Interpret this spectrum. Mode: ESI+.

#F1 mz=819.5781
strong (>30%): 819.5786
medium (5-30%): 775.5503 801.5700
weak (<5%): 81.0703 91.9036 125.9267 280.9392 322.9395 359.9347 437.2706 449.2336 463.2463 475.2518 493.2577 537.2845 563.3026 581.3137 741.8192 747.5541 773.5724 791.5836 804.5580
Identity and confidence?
Losses from the precursor: H2O to 801.5700, CO to 791.5836, CH2O2 to 773.5724. Fragments with one fitting formula: 81.0703 C6H9+. No confident formula. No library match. It comes off at 12.6 min.

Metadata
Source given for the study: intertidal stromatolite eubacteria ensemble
MS platform: Q Exactive
Preparation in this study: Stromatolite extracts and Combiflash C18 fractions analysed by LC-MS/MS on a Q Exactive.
Material: stromatolite
Setting: intertidal pool
Flag: 10
Study: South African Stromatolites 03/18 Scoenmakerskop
